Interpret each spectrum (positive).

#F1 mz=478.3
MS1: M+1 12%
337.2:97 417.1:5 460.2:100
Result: Ion formula probably C23H45NO7P+. This scan alone may not settle the call. RT = 37.9 min Collision energy 35.

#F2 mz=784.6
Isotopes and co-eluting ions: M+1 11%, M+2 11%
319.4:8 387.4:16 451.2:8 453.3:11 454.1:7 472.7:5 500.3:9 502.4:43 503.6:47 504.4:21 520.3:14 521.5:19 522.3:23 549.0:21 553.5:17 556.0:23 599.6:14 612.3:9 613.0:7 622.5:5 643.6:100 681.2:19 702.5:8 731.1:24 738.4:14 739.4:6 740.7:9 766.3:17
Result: Ion formula probably C44H83NO8P+. RT = 38.2 min Collision energy 35.

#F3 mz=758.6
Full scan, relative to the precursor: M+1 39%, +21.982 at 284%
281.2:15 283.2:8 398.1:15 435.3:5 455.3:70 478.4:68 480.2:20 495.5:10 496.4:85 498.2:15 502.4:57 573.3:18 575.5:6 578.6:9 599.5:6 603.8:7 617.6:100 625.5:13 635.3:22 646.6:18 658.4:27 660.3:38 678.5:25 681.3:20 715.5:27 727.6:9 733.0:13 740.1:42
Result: Ion formula probably C42H81NO8P+. RT = 38.3 min Collision energy 35.

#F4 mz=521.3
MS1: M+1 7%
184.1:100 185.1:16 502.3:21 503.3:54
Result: Ion formula probably C26H51NO7P+. The selected precursor is its M+1 isotope peak. RT = 38.7 min Collision energy 35.

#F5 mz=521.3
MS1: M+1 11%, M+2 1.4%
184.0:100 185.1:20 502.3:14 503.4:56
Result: Ion formula probably C26H51NO7P+. The selected precursor is its M+1 isotope peak. (p = 0.63). RT = 38.8 min Collision energy 35.

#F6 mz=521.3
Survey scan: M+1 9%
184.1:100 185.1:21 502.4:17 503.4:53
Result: A weak lead: LPC 18:2, C26H50NO7P, [M+H]+. The selected precursor is its M+1 isotope peak. (p = 0.54). RT = 38.8 min Collision energy 35.

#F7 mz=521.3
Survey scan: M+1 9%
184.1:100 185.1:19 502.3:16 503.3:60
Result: Ion formula probably C26H51NO7P+. The selected precursor is its M+1 isotope peak. RT = 38.8 min Collision energy 35.

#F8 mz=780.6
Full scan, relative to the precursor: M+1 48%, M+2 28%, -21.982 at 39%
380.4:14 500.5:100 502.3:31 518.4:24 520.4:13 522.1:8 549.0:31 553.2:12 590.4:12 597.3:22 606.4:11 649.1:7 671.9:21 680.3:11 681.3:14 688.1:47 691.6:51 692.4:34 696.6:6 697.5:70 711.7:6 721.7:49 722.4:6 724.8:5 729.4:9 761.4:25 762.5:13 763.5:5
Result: Ion formula probably C42H80NNaO8P+. This ion alone may not settle the call. RT = 38.9 min Collision energy 35.

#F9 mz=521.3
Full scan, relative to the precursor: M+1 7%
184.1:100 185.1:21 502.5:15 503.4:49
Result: A weak lead: LPC 18:2, C26H50NO7P, [M+H]+. The selected precursor is its M+1 isotope peak. (p = 0.64). RT = 38.9 min Collision energy 35.

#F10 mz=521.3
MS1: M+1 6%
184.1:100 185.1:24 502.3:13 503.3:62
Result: Ion formula probably C26H51NO7P+. The selected precursor is its M+1 isotope peak. RT = 38.9 min Collision energy 35.

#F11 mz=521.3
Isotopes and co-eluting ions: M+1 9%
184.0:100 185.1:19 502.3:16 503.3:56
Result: Ion formula probably C26H51NO7P+. The selected precursor is its M+1 isotope peak. RT = 38.9 min Collision energy 35.

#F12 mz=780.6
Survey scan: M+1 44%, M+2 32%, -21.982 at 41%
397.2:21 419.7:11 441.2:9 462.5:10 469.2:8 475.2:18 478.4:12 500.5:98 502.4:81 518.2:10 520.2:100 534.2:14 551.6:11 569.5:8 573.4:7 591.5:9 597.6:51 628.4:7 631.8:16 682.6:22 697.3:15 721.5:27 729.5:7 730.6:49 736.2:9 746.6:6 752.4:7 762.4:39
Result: Ion formula probably C42H80NNaO8P+. This ion alone may not settle the call. RT = 39.0 min Collision energy 35.

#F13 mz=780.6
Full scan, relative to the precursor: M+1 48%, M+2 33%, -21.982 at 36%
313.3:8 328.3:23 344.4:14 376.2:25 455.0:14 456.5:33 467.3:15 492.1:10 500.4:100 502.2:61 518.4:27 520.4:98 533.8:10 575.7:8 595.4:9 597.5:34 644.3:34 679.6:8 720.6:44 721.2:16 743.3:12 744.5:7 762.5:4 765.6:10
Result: Ion formula probably C42H80NNaO8P+. RT = 39.0 min Collision energy 35.

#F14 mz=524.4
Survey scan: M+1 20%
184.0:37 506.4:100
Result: The ion is C26H55NO7P+. RT = 39.0 min Collision energy 35.

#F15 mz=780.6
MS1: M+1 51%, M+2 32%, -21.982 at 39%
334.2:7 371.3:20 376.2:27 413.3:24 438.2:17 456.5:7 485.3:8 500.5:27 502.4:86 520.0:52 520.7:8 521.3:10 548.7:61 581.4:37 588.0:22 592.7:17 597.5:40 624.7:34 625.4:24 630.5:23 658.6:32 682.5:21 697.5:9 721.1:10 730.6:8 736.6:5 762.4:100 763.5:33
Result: Ion formula probably C42H80NNaO8P+. This ion alone may not settle the call. RT = 39.0 min Collision energy 35.

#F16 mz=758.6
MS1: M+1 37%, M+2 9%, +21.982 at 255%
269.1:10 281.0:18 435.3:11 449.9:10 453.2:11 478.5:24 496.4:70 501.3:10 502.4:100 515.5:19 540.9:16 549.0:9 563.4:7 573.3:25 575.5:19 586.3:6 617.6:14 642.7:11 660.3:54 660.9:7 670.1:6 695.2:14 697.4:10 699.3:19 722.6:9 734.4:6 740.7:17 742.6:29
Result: Ion formula probably C42H81NO8P+. This scan alone may not settle the call. RT = 39.0 min Collision energy 35.

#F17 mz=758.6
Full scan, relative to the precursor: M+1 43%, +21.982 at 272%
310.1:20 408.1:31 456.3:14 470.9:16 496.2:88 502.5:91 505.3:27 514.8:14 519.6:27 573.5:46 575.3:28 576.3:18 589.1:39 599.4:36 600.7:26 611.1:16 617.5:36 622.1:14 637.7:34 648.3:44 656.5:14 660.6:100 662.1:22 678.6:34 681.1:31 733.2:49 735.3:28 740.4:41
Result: Ion formula probably C42H81NO8P+. This scan alone may not settle the call. RT = 39.0 min Collision energy 35.

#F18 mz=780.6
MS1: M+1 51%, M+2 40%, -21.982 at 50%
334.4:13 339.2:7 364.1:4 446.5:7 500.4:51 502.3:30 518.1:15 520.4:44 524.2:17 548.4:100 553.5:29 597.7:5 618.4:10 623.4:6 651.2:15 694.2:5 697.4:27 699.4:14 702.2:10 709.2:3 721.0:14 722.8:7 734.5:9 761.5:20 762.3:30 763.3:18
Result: Ion formula probably C42H80NNaO8P+. This ion alone may not settle the call. RT = 39.1 min Collision energy 35.

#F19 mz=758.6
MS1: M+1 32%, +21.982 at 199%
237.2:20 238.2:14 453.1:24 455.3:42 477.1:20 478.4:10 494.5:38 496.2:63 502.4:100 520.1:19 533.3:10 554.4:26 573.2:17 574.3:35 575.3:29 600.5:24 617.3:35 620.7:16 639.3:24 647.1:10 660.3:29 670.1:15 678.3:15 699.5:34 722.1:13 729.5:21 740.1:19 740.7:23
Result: Ion formula probably C42H81NO8P+. This scan alone may not settle the call. RT = 39.1 min Collision energy 35.

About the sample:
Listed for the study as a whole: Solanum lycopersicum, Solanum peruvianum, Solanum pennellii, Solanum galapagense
Instrument: LTQ-FT (Thermo Fisher Scientific)
Run details: organism: Solanum lycopersicum; cultivar: Micro-Tom; tissue: fruit
Study: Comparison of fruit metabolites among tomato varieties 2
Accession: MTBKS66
